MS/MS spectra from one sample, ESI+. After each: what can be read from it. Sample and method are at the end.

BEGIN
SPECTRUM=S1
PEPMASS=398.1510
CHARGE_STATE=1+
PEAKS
182.0494 413 = C6H8N5S+
231.0694 24
248.0960 90
266.1068 1000 = C11H16N5OS+
267.1096 72
398.1488 400 = precursor
END
[M+H]+ of C16H23N5O5S, probably 2-Methylthioribosyl-trans-zeatin, CSc1nc(NCC=C(C)CO)c2ncn(C3OC(CO)C(O)C3O)c2n1. RT 407 s.
Ranked candidates for C16H23N5O5S [M+H]+: 2-Methylthioribosyl-trans-zeatin, CSc1nc(NCC=C(C)CO)c2ncn(C3OC(CO)C(O)C3O)c2n1: 0.71; other: 0.29

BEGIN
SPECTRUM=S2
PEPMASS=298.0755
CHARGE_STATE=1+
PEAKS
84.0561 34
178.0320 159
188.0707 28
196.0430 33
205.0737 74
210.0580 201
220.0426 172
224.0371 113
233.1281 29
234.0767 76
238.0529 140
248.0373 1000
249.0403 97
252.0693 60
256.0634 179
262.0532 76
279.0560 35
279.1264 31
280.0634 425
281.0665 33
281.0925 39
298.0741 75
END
Ranked ion formulas (unconfirmed): C13H16NO5S+ 0.44. RT 408 s.

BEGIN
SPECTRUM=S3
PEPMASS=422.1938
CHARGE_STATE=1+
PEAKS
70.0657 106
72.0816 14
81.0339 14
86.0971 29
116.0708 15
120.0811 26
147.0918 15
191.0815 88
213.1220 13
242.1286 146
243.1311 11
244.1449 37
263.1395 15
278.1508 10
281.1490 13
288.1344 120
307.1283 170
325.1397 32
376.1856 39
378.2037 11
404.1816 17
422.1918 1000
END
Small ions: 147.0918 C9H11N2+, 120.0811 C8H10N+, 116.0708 C5H10NO2+, 86.0971 C5H12N+, 81.0339 C5H5O+, 72.0816 C4H10N+, 70.0657 C4H8N+. Ranked ion formulas (unconfirmed): C20H28N3O7+ 0.36. RT 408 s.

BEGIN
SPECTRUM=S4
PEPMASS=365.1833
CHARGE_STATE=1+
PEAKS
70.0657 52 = C4H8N+
72.0814 51 = C4H10N+
89.0603 48
151.0500 233 = C7H7N2O2+
162.0912 57 = C10H12NO+
172.0065 141
204.0116 22
205.0968 523 = C11H13N2O2+
222.1233 1000 = C11H16N3O2+
223.0534 623
223.1076 201 = C11H15N2O3+
223.1273 58
250.1181 448 = C12H16N3O3+
251.0481 122
253.1291 45 = C11H17N4O3+
END
Best ion formula, uncertain: C17H25N4O5+. Class: Carboxylic acids and derivatives. RT 408 s.

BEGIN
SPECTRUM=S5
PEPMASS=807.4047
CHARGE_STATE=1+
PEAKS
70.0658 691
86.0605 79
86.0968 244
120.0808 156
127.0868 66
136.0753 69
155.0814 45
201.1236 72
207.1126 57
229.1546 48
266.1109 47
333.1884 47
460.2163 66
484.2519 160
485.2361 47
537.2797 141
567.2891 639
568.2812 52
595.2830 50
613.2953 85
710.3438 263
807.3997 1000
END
Small ions: 127.0868 C6H11N2O+, 120.0808 C8H10N+, 86.0968 C5H12N+, 86.0605 C4H8NO+, 70.0658 C4H8N+. RT 408 s.

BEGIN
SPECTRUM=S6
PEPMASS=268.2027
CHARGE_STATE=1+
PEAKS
84.0561 173 = C3H6N3+
110.0350 111 = C4H4N3O+
128.0455 240 = C4H6N3O2+
183.0529 22
184.0454 29
232.1805 27
250.1911 1000 = C14H24N3O+
251.1943 97
END
Ion C14H26N3O2+, likely [M+H]+ of C14H25N3O2; structure open. RT 409 s.

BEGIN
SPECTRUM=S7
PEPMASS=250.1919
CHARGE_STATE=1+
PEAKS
69.0705 20
84.0561 383 = C3H6N3+
96.0559 30 = C4H6N3+
110.0350 325 = C4H4N3O+
122.0714 28 = C6H8N3+
126.0662 22
128.0455 690
129.0494 15
138.0661 29 = C6H8N3O+
205.0965 14
232.1806 52 = C14H22N3+
250.1910 1000 = precursor
END
Best ion formula, uncertain: C14H24N3O+. This ion alone may not settle the call. RT 410 s.

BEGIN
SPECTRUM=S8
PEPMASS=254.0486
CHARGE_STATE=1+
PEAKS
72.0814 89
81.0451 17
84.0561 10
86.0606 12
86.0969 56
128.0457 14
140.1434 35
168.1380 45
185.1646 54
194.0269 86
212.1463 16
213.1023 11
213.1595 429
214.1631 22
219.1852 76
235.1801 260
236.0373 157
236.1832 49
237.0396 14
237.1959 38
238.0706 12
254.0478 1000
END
Losses from the precursor: H2O to 236.0373, C2H4O2 to 194.0269. RT 410 s.

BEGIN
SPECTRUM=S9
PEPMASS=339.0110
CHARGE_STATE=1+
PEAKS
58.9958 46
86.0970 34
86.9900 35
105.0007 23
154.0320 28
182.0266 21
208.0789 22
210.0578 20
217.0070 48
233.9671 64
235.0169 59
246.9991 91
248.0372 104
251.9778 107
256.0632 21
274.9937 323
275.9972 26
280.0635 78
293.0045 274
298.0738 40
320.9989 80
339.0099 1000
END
Losses from the precursor: CH2O2 to 293.0045, CH2O2 + H2O to 274.9937. Small ions: 86.0970 C5H12N+. Ranked ion formulas (unconfirmed): C13H11N2O5S2+ 0.41. RT 410 s.

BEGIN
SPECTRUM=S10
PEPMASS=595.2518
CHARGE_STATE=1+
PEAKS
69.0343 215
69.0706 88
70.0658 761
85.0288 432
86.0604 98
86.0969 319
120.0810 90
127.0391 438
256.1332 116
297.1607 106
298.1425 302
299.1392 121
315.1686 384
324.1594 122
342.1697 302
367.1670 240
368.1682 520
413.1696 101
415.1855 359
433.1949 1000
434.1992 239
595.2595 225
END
Small ions: 127.0391 C6H7O3+, 120.0810 C8H10N+, 86.0969 C5H12N+, 86.0604 C4H8NO+, 85.0288 C4H5O2+, 70.0658 C4H8N+, 69.0706 C5H9+, 69.0343 C4H5O+. RT 411 s.

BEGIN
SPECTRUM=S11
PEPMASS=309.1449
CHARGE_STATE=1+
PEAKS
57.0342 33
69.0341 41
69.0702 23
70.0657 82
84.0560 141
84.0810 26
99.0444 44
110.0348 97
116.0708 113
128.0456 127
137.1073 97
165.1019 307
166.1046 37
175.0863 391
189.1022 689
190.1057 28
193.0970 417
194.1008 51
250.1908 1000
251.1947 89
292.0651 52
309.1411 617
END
Small ions: 137.1073 C8H13N2+, 116.0708 C5H10NO2+, 70.0657 C4H8N+. RT 411 s.

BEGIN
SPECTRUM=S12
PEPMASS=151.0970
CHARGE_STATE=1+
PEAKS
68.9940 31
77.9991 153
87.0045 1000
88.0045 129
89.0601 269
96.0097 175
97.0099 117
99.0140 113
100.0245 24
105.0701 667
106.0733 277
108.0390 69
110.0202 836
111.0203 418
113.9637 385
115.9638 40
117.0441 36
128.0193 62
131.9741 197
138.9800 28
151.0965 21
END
Best ion formula, uncertain: C6H15O4+. Much of the strong signal is not assigned to this ion. RT 411 s.

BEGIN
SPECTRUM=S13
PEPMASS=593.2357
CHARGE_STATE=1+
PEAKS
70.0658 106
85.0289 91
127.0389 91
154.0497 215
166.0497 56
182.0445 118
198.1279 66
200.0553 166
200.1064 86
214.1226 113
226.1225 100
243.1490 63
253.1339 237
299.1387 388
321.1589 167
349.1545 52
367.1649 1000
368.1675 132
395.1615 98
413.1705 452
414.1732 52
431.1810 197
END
Losses from the precursor: C6H10O5 to 431.1810, C6H12O6 to 413.1705. Small ions: 85.0289 C4H5O2+, 70.0658 C4H8N+. Ranked ion formulas (unconfirmed): C28H37N2O12+ 0.08. RT 412 s.

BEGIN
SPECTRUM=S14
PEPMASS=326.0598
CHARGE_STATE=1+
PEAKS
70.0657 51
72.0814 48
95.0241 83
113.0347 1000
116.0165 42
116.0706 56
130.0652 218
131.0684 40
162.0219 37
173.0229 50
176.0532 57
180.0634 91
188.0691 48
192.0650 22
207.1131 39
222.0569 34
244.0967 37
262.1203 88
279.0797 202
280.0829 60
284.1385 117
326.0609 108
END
Small ions: 130.0652 C9H8N+, 116.0706 C5H10NO2+, 113.0347 C4H5N2O2+, 95.0241 C4H3N2O+, 70.0657 C4H8N+. Ranked ion formulas (unconfirmed): C16H12N3O3S+ 0.33. RT 412 s.

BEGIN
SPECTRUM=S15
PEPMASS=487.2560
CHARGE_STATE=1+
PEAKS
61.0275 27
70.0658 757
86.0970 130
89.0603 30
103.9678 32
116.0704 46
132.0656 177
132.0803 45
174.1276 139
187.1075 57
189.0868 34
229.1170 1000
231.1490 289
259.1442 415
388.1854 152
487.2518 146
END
Small ions: 174.1276 C12H16N+, 132.0656 C5H10NO3+, 86.0970 C5H12N+, 70.0658 C4H8N+. RT 412 s.

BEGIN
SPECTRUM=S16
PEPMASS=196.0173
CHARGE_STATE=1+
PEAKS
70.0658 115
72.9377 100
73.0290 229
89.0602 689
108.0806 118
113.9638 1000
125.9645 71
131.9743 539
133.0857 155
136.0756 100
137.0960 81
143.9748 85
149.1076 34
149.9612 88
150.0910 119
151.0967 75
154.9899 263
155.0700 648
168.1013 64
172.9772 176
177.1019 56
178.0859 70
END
Likely iron adduct ion: FeC6H10N3O+. RT 412 s.

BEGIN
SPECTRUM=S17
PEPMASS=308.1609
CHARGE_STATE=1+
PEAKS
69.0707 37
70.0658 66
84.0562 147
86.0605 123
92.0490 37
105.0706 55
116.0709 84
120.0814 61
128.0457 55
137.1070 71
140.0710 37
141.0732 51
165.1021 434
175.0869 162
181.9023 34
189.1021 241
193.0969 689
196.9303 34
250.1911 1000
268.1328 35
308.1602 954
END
Small ions: 137.1070 C8H13N2+, 120.0814 C8H10N+, 116.0709 C5H10NO2+, 105.0706 C8H9+, 86.0605 C4H8NO+, 70.0658 C4H8N+. RT 413 s.

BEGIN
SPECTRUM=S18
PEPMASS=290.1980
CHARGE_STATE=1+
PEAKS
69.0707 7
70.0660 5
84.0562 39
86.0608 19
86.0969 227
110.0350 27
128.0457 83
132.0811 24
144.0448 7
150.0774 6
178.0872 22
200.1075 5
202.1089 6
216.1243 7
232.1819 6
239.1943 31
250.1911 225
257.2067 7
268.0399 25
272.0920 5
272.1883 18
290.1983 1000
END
Small ions: 86.0969 C5H12N+, 86.0608 C4H8NO+. RT 413 s.

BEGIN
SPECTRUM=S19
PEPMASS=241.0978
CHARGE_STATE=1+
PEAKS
91.0557 95
103.0544 38
105.0701 152 = C8H9+
111.0566 26
131.0502 33
185.1073 58 = C12H13N2+
200.1062 50
213.1020 1000 = C13H13N2O+
214.1052 55
214.1227 21
241.0965 494 = precursor
END
Best ion formula, uncertain: C14H13N2O2+. RT 413 s.

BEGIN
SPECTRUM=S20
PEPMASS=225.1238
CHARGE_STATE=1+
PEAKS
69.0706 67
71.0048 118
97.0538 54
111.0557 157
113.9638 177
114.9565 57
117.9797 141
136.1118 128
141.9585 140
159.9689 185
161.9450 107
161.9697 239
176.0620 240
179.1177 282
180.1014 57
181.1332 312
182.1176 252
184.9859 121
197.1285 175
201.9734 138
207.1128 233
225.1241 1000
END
Best ion formula, uncertain: C11H17N2O3+. RT 413 s.

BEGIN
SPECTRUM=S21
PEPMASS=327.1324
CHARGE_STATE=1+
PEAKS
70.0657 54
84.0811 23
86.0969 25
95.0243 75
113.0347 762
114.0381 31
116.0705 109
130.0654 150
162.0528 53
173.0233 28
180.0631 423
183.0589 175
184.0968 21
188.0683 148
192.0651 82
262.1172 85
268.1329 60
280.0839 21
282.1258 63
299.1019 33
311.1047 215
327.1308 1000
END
Small ions: 130.0654 C9H8N+, 116.0705 C5H10NO2+, 113.0347 C4H5N2O2+, 95.0243 C4H3N2O+, 70.0657 C4H8N+. RT 413 s.

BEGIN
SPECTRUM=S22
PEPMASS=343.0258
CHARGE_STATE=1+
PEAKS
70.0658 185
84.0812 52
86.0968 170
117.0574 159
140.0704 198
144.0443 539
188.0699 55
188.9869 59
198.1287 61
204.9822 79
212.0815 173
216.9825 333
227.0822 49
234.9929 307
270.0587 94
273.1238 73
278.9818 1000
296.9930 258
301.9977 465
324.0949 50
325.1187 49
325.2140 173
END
Small ions: 86.0968 C5H12N+, 84.0812 C5H10N+, 70.0658 C4H8N+. RT 413 s.

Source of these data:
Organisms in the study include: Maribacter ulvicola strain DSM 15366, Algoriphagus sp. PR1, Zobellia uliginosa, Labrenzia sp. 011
Study design: Marine bacteria were cultured in marine broth and extracted by solid-phase extraction with stepwise methanol elution (20, 50, 100%). The data are for metabolite profiling of the extracts, with no defined comparison.
This injection: medium: marine broth; extract: SPE with methanol steps (20, 50, 100%)
Data set: SPE extracts of four marine bacteria cultured in marine broth
Tags: Marine bacteria
